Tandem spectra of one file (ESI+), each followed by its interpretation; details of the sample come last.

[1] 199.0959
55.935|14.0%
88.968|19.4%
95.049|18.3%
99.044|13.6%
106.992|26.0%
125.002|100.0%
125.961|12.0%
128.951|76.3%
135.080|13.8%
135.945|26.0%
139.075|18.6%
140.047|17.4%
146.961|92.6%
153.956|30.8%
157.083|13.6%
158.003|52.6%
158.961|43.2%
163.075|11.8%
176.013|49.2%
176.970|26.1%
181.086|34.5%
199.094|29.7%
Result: Likely formula C10H14O4 ([M+H]+, ion C10H15O4+). Much of the strong signal is not assigned to this ion. Elutes at 40 s.

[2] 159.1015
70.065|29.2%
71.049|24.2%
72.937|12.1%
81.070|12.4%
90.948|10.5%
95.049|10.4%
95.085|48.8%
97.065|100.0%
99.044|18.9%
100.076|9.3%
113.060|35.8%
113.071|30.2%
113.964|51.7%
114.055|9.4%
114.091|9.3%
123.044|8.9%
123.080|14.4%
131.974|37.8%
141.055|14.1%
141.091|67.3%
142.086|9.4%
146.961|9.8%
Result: Neutral losses: H2O to 141.091, 2 H2O to 123.080, C2H6O to 113.060, CH2O2 + H2O to 95.085. Fragments with one fitting formula: 141.091 C8H13O2+, 114.091 C6H12NO+, 114.055 C5H8NO2+, 113.071 C5H9N2O+, 113.060 C6H9O2+, 100.076 C5H10NO+, 99.044 C5H7O2+, 97.065 C6H9O+, 95.085 C7H11+, 81.070 C6H9+, 71.049 C4H7O+. No confident formula. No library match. Elutes at 29 s.

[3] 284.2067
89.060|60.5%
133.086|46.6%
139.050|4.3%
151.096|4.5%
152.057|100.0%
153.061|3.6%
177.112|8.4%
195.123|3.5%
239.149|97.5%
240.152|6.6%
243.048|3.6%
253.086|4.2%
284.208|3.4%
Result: Tentative composition C12H30NO6+. Elutes at 29 s.
Peak assignments: 89.060 = C4H9O2+; 133.086 = C6H13O3+; 151.096 = C6H15O4+; 239.149 = C10H23O6+; 284.208 = C12H30NO6+ precursor
Chance of each structure for C12H26O6 [M+NH4]+: 3,6,9,12,15-Pentaoxaheptadecan-1-ol, CCOCCOCCOCCOCCOCCO 0.26; something else 0.74

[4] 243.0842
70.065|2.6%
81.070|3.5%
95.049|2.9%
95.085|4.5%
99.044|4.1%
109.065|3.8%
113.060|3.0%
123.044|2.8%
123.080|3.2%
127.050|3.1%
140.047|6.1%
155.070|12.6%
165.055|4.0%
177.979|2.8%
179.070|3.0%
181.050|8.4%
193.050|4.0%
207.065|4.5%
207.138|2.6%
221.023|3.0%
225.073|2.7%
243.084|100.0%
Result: Neutral losses: H2O to 225.073. Fragments with one fitting formula: 155.070 C8H11O3+, 127.050 C5H7N2O2+, 113.060 C6H9O2+, 99.044 C5H7O2+, 95.085 C7H11+, 81.070 C6H9+, 70.065 C4H8N+. No confident formula. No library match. Elutes at 32 s.

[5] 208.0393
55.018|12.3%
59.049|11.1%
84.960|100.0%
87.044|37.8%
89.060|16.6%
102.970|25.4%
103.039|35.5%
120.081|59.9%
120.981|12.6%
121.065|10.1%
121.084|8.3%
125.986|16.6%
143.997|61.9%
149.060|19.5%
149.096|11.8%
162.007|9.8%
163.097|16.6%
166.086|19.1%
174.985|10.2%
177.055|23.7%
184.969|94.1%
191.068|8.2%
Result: Fragments with one fitting formula: 103.039 C4H7O3+, 89.060 C4H9O2+, 87.044 C4H7O2+, 59.049 C3H7O+, 55.018 C3H3O+. No confident formula. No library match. Elutes at 32 s.

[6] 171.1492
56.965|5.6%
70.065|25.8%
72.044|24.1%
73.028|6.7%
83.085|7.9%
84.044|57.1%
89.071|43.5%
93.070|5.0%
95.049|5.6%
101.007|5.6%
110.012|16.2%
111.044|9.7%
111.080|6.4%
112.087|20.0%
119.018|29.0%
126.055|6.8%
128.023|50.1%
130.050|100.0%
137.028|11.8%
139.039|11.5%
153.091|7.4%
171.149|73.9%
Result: Tentative composition C9H19N2O+. Elutes at 21 s.

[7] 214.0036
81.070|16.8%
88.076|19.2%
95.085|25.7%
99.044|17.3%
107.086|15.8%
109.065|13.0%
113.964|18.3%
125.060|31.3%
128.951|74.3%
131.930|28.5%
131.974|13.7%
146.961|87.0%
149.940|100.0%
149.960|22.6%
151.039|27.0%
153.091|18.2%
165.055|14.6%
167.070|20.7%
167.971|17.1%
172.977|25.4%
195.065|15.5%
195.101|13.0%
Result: Probably not a sample metabolite as such: iron adduct ion, FeC6H10N2O3+. Elutes at 39 s.

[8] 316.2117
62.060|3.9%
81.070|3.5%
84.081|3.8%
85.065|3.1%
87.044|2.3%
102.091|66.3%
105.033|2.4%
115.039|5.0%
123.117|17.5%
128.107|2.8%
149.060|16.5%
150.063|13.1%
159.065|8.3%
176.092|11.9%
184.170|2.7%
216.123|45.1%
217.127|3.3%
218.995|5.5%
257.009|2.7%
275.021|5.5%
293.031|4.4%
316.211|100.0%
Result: Likely formula C16H29NO5 ([M+H]+, ion C16H30NO5+). Elutes at 32 s.
Peak assignments: 62.060 = C2H8NO+; 81.070 = C6H9+; 84.081 = C5H10N+; 85.065 = C5H9O+; 102.091 = C5H12NO+; 115.039 = C5H7O3+; 123.117 = C9H15+; 128.107 = C7H14NO+; 149.060 = C9H9O2+; 159.065 = C7H11O4+; 176.092 = C7H14NO4+; 184.170 = C11H22NO+; 216.123 = C10H18NO4+; 316.211 = C16H30NO5+ precursor
Chance of each structure for C16H29NO5 [M+H]+: COC(=O)CCC(=O)OCCN1C(C)(C)CC(O)CC1(C)C 0.43; C=C(CC(=O)OC)OOCCN1C(C)(C)CC(O)CC1(C)C 0.16; something else 0.41

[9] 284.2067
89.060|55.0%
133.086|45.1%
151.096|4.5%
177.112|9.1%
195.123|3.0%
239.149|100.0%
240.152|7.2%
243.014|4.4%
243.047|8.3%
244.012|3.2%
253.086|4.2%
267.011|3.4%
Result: [M+NH4]+ of C12H26O6; best candidate, uncertain: 3,6,9,12,15-Pentaoxaheptadecan-1-ol, CCOCCOCCOCCOCCOCCO. Likely class: Organooxygen compounds. Elutes at 39 s.
Peak assignments: 89.060 = C4H9O2+; 133.086 = C6H13O3+; 151.096 = C6H15O4+; 239.149 = C10H23O6+
Chance of each structure for C12H26O6 [M+NH4]+: 3,6,9,12,15-Pentaoxaheptadecan-1-ol, CCOCCOCCOCCOCCOCCO 0.54; something else 0.46

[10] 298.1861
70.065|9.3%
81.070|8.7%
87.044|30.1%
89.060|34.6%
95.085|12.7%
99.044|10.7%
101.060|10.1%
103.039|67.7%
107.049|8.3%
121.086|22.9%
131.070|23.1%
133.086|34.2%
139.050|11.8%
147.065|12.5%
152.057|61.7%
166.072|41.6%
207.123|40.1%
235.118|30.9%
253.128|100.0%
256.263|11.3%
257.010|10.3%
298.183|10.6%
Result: Likely formula C12H24O7 ([M+NH4]+, ion C12H28NO7+). A better scan would help confirm this. Elutes at 32 s.
Peak assignments: 81.070 = C6H9+; 87.044 = C4H7O2+; 89.060 = C4H9O2+; 95.085 = C7H11+; 99.044 = C5H7O2+; 101.060 = C5H9O2+; 103.039 = C4H7O3+; 107.049 = C7H7O+; 121.086 = C5H13O3+; 131.070 = C6H11O3+; 133.086 = C6H13O3+; 147.065 = C6H11O4+; 207.123 = C9H19O5+; 235.118 = C10H19O6+; 253.128 = C10H21O7+; 298.183 = C12H28NO7+ precursor
Chance of each structure for C12H24O7 [M+NH4]+: CCOC(=O)COCCOCCOCCOCCO 0.39; something else 0.61

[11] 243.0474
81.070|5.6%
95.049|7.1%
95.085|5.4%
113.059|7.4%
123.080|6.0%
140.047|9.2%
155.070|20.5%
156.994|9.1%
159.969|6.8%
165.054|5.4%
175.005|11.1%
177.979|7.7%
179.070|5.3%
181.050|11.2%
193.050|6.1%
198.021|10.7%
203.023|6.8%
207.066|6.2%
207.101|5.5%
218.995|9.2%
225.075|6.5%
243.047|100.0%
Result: Fragments with one fitting formula: 113.059 C6H9O2+. No confident formula. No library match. Elutes at 40 s.

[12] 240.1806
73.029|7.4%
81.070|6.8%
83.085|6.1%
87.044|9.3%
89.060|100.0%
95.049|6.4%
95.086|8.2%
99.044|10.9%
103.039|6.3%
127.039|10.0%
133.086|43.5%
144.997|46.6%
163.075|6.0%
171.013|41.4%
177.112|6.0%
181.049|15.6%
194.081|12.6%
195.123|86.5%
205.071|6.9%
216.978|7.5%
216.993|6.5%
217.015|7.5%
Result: Likely formula C10H22O5 ([M+NH4]+, ion C10H26NO5+). Elutes at 24 s.
Peak assignments: 73.029 = C3H5O2+; 81.070 = C6H9+; 83.085 = C6H11+; 87.044 = C4H7O2+; 89.060 = C4H9O2+; 95.049 = C6H7O+; 95.086 = C7H11+; 99.044 = C5H7O2+; 103.039 = C4H7O3+; 177.112 = C8H17O4+; 195.123 = C8H19O5+
Chance of each structure for C10H22O5 [M+NH4]+: 3,6,9,12-Tetraoxatetradecan-1-ol, CCOCCOCCOCCOCCO 0.21; something else 0.79

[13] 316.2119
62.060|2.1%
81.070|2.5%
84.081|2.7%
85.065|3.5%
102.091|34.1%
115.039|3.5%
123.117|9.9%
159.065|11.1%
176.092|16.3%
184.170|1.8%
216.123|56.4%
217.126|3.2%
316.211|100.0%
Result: [M+H]+ of C16H29NO5; best candidate, uncertain: COC(=O)CCC(=O)OCCN1C(C)(C)CC(O)CC1(C)C. Elutes at 17 s.
Peak assignments: 81.070 = C6H9+; 84.081 = C5H10N+; 85.065 = C5H9O+; 102.091 = C5H12NO+; 115.039 = C5H7O3+; 123.117 = C9H15+; 159.065 = C7H11O4+; 176.092 = C7H14NO4+; 216.123 = C10H18NO4+; 316.211 = C16H30NO5+ precursor
Chance of each structure for C16H29NO5 [M+H]+: COC(=O)CCC(=O)OCCN1C(C)(C)CC(O)CC1(C)C 0.64; C=C(CC(=O)OC)OOCCN1C(C)(C)CC(O)CC1(C)C 0.06; COC(=O)CCC(=O)OCCN1C(C)(C)CCC(O)C1(C)C 0.03; something else 0.27

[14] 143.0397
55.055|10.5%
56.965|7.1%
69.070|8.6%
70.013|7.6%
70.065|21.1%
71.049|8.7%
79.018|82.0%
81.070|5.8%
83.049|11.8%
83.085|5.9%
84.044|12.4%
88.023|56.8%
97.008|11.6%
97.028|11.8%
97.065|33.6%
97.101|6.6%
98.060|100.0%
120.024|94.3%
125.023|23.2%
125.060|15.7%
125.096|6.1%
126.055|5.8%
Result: Fragments with one fitting formula: 98.060 C5H8NO+, 97.065 C6H9O+, 84.044 C4H6NO+, 83.049 C5H7O+, 81.070 C6H9+, 71.049 C4H7O+, 70.065 C4H8N+, 69.070 C5H9+. No confident formula. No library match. Elutes at 31 s.

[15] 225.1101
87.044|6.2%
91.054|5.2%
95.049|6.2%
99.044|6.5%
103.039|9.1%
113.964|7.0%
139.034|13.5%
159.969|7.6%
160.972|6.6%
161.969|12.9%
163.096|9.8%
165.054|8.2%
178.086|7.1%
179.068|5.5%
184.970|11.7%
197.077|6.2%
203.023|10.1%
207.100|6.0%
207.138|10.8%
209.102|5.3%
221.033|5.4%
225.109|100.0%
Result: Tentative composition C10H18NaO4+. A better scan would help confirm this. Elutes at 34 s.

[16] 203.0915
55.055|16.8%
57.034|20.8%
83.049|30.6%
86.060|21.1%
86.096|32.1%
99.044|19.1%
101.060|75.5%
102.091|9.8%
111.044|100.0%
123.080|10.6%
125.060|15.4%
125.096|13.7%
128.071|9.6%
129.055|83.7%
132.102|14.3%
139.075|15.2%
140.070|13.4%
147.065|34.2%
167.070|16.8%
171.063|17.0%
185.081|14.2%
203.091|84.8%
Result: Neutral losses: H2O to 185.081, 2 H2O to 167.070, CH2O2 + H2O to 139.075, C6H10O4 to 57.034. Fragments with one fitting formula: 147.065 C6H11O4+, 140.070 C7H10NO2+, 139.075 C8H11O2+, 129.055 C6H9O3+, 128.071 C6H10NO2+, 125.096 C8H13O+, 125.060 C7H9O2+, 123.080 C8H11O+, 111.044 C6H7O2+, 101.060 C5H9O2+, 99.044 C5H7O2+, 86.060 C4H8NO+, 83.049 C5H7O+, 57.034 C3H5O+, 55.055 C4H7+. No confident formula. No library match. Elutes at 30 s.

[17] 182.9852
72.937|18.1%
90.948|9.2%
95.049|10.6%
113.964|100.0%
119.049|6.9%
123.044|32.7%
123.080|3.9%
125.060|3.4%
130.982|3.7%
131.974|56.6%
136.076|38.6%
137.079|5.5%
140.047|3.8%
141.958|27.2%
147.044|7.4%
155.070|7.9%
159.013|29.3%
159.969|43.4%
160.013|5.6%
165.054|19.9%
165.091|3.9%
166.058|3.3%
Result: Probably not a sample metabolite as such: iron adduct ion, FeC5H7N2O2+. Elutes at 26 s.

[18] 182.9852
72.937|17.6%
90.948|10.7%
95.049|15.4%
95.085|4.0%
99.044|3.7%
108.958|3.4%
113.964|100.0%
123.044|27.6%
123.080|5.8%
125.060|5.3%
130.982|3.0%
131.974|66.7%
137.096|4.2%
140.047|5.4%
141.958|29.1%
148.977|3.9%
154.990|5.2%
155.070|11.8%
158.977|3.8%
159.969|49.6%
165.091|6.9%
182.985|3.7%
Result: Probably not a sample metabolite as such: iron adduct ion, FeC5H7N2O2+. A better scan would help confirm this. Elutes at 37 s.

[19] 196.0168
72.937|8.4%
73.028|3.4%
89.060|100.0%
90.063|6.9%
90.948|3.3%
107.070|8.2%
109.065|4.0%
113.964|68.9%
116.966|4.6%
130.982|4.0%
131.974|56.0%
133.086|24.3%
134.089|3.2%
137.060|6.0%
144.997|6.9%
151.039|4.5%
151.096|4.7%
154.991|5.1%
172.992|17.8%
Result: Likely metal adduct ion. Elutes at 37 s.

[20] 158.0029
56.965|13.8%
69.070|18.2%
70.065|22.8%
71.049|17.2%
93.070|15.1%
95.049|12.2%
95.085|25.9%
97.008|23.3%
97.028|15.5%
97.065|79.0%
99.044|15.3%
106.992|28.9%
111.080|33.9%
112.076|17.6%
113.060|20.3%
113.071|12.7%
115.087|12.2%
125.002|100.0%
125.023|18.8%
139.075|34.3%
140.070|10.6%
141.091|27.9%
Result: Fragments with one fitting formula: 125.023 C6H5O3+, 97.028 C5H5O2+. No confident formula. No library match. Elutes at 29 s.

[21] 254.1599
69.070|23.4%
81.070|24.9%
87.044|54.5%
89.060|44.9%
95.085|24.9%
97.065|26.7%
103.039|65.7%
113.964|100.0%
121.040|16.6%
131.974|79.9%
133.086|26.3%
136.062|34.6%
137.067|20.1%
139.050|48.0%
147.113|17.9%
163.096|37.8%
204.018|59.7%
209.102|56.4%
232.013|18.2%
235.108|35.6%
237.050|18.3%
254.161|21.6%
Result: Tentative composition C10H24NO6+. A better scan would help confirm this. Elutes at 25 s.
Peak assignments: 69.070 = C5H9+; 81.070 = C6H9+; 87.044 = C4H7O2+; 89.060 = C4H9O2+; 95.085 = C7H11+; 97.065 = C6H9O+; 103.039 = C4H7O3+; 133.086 = C6H13O3+; 163.096 = C7H15O4+; 209.102 = C8H17O6+; 254.161 = C10H24NO6+ precursor

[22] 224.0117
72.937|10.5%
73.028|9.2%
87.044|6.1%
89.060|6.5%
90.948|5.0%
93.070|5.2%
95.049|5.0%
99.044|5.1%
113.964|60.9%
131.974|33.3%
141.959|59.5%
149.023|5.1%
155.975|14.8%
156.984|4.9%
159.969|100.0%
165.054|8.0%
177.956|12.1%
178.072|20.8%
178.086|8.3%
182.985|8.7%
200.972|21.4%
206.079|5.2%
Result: Probably not a sample metabolite as such: iron adduct ion, FeC7H10N3O2+. Elutes at 29 s.

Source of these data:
Source given for the study: built environment
Acquired on: Q Exactive
Method: C18 positive ESI Q Exactive Plus
Surface location: door_handle_lab
Setting: research building
Extract: 50% ethanol
Material: metal surface swab
Data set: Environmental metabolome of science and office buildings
